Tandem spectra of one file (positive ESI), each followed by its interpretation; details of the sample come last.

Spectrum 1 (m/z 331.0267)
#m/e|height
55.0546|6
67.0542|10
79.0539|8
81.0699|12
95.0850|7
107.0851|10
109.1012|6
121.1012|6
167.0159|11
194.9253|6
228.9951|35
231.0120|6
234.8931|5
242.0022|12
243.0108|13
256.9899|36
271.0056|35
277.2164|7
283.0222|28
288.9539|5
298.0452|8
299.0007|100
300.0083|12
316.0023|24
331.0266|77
Precursor loses CH4O to 299.0007, C2H4O2 to 271.0056. Low-mass fragments fit 121.1012 C9H13+, 109.1012 C8H13+, 107.0851 C8H11+, 95.0850 C7H11+, 81.0699 C6H9+, 79.0539 C6H7+, 67.0542 C5H7+, 55.0546 C4H7+. Candidate ion formulas, none certain: C16H11O6S+, score 0.44. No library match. RT 301 s.

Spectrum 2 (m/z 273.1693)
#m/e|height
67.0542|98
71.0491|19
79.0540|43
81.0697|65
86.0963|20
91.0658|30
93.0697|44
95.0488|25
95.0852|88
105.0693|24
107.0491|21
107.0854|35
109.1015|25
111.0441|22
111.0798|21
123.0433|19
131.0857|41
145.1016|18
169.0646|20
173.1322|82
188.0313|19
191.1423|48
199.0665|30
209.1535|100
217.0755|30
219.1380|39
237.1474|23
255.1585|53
Precursor loses H2O to 255.1585, 2 H2O to 237.1474, 3 H2O to 219.1380, CH2O2 + H2O to 209.1535. Low-mass fragments fit 131.0857 C10H11+, 107.0854 C8H11+, 95.0852 C7H11+, 95.0488 C6H7O+, 93.0697 C7H9+, 81.0697 C6H9+, 79.0540 C6H7+, 67.0542 C5H7+. No confident formula. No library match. RT 265 s.

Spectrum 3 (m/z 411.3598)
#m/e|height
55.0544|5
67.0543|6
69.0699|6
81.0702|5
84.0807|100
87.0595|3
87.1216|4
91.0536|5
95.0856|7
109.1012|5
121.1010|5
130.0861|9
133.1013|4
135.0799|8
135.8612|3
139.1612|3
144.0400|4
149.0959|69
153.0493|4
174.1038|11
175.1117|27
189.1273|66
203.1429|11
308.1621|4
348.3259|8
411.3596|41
Low-mass fragments fit 149.0959 C10H13O+, 135.0799 C9H11O+, 130.0861 C6H12NO2+, 121.1010 C9H13+, 95.0856 C7H11+, 84.0807 C5H10N+, 69.0699 C5H9+, 67.0543 C5H7+. No confident formula. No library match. RT 433 s.

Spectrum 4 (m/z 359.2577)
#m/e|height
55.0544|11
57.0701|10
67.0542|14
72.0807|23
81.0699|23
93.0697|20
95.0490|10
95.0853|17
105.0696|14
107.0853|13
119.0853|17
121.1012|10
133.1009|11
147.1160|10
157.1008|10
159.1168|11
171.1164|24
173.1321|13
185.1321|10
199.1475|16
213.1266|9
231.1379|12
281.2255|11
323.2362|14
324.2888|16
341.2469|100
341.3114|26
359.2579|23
Precursor loses H2O to 341.2469, 2 H2O to 323.2362. Assigned ions: 341.2469 C23H33O2+, 171.1164 C13H15+, 93.0697 C7H9+, 81.0699 C6H9+. Tentatively Norcholic acid, CC(CC(=O)O)C1CCC2C3C(O)CC4CC(O)CCC4(C)C3CC(O)C12C or a related isomer (C23H38O5, [M+H-2H2O]+). Class: Steroids and steroid derivatives. Estimated probability 0.60. RT 343 s.
Candidates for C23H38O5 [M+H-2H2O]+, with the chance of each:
Norcholic acid, CC(CC(=O)O)C1CCC2C3C(O)CC4CC(O)CCC4(C)C3CC(O)C12C: 26%
Noravicholic acid, CC(CC(=O)O)C1C(O)CC2C3C(O)CC4CC(O)CCC4(C)C3CCC21C: 21%
not listed: 53%

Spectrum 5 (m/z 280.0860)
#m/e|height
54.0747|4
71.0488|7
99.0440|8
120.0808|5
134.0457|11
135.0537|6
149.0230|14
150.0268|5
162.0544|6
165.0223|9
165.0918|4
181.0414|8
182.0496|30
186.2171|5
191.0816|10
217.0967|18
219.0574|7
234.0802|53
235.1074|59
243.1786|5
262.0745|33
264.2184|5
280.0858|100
Precursor loses H2O to 262.0745, CH2O2 to 234.0802. Low-mass fragments fit 134.0457 C5H4N5+, 120.0808 C8H10N+, 99.0440 C5H7O2+, 71.0488 C4H7O+. No confident formula. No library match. RT 260 s.

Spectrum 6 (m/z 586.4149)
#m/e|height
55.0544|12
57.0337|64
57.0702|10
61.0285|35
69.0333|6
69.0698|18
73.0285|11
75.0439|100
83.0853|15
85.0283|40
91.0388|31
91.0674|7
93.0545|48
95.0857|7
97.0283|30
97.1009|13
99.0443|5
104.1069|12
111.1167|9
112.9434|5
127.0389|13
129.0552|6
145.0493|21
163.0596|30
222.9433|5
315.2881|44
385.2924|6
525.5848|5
Main product ions: 315.2881 C19H39O3+, 93.0545 C3H9O3+, 75.0439 C3H7O2+, 57.0337 C3H5O+. Best ion formula, uncertain: C28H60NO11+. Estimated probability 0.69. RT 450 s.

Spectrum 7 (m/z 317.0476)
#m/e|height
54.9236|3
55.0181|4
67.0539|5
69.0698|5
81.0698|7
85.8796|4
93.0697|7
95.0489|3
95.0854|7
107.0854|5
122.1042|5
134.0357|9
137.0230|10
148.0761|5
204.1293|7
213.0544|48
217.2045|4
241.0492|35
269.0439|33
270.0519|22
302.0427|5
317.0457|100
Precursor loses CH4S to 269.0439. Candidate ion formulas, none certain: C16H13O5S+, score 0.77. If right, neutral C16H12O5S, [M+H]+. If C16H13O5S+: fragment formulas: 269.0439 C15H9O5+, 241.0492 C14H9O4+, 213.0544 C13H9O3+, 137.0230 C7H5O3+. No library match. RT 294 s.

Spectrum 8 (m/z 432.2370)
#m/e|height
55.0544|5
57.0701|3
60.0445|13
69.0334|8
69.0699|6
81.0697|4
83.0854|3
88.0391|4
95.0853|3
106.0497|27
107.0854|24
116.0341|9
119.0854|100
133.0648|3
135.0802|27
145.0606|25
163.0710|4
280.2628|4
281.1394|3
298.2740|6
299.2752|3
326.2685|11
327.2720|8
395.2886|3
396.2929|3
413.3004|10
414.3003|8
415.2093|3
Best ion formula, uncertain: C24H34NO6+. Another ion of the same compound would help confirm this. Estimated probability 0.79. RT 450 s.

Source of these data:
Organism: Mus musculus
Acquired on: Q Exactive
Study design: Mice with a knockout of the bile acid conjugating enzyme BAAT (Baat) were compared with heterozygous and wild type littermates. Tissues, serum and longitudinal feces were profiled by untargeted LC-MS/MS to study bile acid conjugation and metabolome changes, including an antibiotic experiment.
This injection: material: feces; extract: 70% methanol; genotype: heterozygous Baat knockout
Data set: BAAT knockout mouse metabolome
Keywords: Mouse, bile acid, BAAT
Repository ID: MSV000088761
